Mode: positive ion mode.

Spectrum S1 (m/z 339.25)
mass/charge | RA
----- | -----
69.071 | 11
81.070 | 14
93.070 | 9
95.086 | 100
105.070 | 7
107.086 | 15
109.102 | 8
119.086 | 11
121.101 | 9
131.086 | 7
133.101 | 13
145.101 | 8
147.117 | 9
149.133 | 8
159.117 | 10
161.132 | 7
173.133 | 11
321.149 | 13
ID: Fragments with one fitting formula: 107.086 C8H11+, 95.086 C7H11+, 81.070 C6H9+. RT 4.1 min.

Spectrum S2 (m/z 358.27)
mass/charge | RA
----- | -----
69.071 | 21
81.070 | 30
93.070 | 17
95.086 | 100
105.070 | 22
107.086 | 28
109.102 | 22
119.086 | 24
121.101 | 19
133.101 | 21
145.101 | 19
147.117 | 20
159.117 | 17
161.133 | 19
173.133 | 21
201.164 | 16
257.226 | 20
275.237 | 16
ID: Fragments with one fitting formula: 107.086 C8H11+, 95.086 C7H11+, 81.070 C6H9+. RT 4.1 min.

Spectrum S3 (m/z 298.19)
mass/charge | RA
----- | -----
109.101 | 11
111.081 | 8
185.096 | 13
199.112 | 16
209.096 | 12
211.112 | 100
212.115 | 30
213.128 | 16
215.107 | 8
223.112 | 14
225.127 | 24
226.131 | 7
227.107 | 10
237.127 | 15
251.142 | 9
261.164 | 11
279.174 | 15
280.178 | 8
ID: Probably not a sample metabolite as such: calcium adduct ion, CaC12H31N2O2Na+. Confidence 0.51. RT 4.2 min.

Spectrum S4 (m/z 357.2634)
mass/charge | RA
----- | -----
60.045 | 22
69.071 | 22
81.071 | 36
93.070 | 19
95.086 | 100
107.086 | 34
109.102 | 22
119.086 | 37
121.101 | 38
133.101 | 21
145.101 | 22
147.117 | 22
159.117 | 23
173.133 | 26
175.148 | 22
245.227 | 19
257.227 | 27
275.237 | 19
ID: Fragments with one fitting formula: 119.086 C9H11+, 95.086 C7H11+, 81.071 C6H9+. RT 4.2 min.

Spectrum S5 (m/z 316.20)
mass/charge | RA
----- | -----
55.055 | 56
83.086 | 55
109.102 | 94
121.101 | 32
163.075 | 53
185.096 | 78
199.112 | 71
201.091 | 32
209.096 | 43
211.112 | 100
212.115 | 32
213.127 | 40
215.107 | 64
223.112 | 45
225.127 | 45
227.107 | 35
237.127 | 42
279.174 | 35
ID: Best ion formula, uncertain: C20H27O3+. The selected precursor is its M+1 isotope peak. Confidence 0.79. RT 4.2 min.

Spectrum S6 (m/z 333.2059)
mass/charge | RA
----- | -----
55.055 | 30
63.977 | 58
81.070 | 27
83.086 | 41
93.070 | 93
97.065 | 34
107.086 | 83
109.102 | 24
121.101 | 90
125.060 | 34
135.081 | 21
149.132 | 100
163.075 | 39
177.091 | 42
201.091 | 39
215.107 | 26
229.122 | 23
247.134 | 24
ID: Fragments with one fitting formula: 149.132 C11H17+, 107.086 C8H11+, 93.070 C7H9+. RT 4.2 min.

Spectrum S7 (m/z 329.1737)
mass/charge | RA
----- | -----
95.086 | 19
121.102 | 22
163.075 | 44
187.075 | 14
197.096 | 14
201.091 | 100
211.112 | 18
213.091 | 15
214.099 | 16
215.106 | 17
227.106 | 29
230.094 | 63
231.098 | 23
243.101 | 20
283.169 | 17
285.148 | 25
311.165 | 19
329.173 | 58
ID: Fragments with one fitting formula: 95.086 C7H11+. RT 4.3 min.

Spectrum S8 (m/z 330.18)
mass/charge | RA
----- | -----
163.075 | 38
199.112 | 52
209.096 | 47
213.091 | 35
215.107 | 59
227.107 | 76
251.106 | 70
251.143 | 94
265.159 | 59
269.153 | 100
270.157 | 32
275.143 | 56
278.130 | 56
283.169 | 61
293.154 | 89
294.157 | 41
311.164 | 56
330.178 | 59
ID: Probably not a sample metabolite as such: calcium adduct ion, CaC12H31N2O4Na+. Confidence 0.55. RT 4.3 min.

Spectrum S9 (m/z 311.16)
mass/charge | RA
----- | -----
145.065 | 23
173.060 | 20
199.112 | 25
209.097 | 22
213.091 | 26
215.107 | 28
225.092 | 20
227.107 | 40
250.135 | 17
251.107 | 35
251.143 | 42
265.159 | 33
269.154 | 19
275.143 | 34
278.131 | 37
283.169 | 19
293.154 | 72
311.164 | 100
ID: No annotation. RT 4.4 min.

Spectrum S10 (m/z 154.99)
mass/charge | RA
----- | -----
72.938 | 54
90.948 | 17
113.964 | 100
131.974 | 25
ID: Likely inorganic or metal-containing ion. Confidence 0.80. RT 4.4 min.

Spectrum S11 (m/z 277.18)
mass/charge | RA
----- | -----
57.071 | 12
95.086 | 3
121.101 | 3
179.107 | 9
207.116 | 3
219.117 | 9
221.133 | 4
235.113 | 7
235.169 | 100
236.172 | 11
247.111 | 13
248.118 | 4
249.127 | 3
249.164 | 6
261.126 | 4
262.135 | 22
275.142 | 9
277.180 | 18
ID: Fragments with one fitting formula: 57.071 C4H9+. RT 4.4 min.

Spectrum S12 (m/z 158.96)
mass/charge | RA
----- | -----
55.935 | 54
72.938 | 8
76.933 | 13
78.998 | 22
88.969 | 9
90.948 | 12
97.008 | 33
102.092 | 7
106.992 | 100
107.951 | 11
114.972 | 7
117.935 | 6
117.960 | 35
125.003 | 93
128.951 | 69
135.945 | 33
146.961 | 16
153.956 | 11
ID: Probably not a sample metabolite as such: calcium adduct ion, CaC4H2NO2Na+. Confidence 0.69. RT 4.4 min.

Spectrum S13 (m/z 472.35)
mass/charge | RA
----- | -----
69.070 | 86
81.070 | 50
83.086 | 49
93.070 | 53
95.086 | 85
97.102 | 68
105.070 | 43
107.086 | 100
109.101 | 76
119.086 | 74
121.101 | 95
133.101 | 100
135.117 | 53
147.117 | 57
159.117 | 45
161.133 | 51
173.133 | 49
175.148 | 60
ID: Ion formula C30H47O4+; adduct and structure open. The selected precursor is its M+1 isotope peak. Confidence 0.95. RT 4.4 min.

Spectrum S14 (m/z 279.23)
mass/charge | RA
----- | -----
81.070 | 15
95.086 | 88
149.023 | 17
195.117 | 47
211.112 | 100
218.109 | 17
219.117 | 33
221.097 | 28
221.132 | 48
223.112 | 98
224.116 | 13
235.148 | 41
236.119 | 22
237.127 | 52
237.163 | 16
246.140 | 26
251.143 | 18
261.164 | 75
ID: No confident match or formula. RT 4.5 min.

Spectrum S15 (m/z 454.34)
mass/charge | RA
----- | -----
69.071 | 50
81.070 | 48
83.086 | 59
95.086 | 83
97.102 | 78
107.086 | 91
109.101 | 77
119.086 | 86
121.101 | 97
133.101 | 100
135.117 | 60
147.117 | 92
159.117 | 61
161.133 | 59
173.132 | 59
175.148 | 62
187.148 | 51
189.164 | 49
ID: Ion formula C30H45O3+; adduct and structure open. The selected precursor is its M+1 isotope peak. Confidence 0.97. RT 4.5 min.

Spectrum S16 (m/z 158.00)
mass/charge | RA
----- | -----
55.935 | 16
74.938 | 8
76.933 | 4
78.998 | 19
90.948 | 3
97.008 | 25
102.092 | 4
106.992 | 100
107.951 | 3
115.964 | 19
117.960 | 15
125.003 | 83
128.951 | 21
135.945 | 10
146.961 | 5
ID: Likely inorganic or metal-containing ion. A better scan would help confirm this. Confidence 0.78. RT 4.5 min.

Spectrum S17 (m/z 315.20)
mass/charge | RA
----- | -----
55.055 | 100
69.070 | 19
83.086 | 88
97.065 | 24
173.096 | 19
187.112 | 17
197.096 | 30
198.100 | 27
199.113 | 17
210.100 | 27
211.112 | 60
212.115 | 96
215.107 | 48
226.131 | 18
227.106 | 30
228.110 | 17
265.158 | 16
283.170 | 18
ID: Fragments with one fitting formula: 97.065 C6H9O+, 83.086 C6H11+, 55.055 C4H7+. RT 4.6 min.

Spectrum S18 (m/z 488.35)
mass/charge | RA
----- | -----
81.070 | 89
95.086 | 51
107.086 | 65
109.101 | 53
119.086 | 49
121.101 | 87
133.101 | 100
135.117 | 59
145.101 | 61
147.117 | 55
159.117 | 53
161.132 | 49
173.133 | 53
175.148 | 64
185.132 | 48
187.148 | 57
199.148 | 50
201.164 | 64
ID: Fragments with one fitting formula: 145.101 C11H13+, 107.086 C8H11+, 81.070 C6H9+. RT 4.7 min.

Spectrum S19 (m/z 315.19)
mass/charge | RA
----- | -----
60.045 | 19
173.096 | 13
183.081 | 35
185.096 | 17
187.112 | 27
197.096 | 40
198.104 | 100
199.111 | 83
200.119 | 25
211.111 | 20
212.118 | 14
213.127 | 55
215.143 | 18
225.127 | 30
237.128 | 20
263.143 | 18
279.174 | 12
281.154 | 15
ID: Fragments with one fitting formula: 60.045 C2H6NO+. RT 4.7 min.

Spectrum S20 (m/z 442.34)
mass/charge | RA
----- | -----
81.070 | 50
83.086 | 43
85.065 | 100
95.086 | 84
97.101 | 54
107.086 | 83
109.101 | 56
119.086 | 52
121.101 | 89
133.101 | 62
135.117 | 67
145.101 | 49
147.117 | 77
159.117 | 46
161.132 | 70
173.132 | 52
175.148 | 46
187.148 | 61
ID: Ion formula C29H45O3+; adduct and structure open. The selected precursor is its M+1 isotope peak. Confidence 0.96. RT 4.8 min.

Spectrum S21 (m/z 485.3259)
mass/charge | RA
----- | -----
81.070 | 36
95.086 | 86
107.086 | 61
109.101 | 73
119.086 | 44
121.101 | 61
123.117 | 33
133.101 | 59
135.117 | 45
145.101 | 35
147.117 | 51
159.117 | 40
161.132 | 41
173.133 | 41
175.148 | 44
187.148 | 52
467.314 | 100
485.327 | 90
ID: Fragments with one fitting formula: 109.101 C8H13+, 107.086 C8H11+, 95.086 C7H11+. RT 4.8 min.

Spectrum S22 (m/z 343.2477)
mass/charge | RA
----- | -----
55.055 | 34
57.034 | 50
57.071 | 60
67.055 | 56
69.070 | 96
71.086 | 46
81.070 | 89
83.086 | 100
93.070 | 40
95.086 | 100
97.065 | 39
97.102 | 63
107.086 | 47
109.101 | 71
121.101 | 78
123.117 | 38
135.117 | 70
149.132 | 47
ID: Fragments with one fitting formula: 95.086 C7H11+, 83.086 C6H11+, 69.070 C5H9+. RT 4.8 min.

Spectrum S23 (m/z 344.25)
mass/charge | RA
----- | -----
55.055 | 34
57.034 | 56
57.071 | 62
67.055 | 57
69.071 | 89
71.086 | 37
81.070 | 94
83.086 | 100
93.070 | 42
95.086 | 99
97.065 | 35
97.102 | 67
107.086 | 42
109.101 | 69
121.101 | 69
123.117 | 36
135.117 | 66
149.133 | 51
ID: Best ion formula, uncertain: C19H35O5+. The selected precursor is its M+1 isotope peak. Confidence 0.60. RT 4.8 min.

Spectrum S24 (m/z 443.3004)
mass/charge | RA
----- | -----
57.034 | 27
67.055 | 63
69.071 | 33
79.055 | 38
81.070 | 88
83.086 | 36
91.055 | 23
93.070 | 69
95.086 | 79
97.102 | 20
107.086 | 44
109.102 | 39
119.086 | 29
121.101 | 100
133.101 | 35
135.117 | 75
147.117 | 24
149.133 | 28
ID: Fragments with one fitting formula: 95.086 C7H11+, 93.070 C7H9+, 81.070 C6H9+. RT 4.9 min.

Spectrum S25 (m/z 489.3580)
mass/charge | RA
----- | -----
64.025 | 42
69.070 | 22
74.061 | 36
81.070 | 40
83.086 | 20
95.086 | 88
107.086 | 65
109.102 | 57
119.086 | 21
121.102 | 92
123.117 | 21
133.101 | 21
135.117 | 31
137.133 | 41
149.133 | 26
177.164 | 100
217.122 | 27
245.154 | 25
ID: Fragments with one fitting formula: 109.102 C8H13+, 107.086 C8H11+, 95.086 C7H11+. RT 4.9 min.

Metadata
Organism or sample type: Euphorbiaceae
Instrument: Q-Exactive Plus
Study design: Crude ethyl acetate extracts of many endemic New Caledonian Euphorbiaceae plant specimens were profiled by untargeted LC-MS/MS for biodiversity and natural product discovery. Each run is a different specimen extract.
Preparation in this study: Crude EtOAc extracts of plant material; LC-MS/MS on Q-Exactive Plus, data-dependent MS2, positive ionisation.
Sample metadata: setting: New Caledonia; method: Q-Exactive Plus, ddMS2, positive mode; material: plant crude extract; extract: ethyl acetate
Project: New Caledonian Euphorbiaceae part2
Accession: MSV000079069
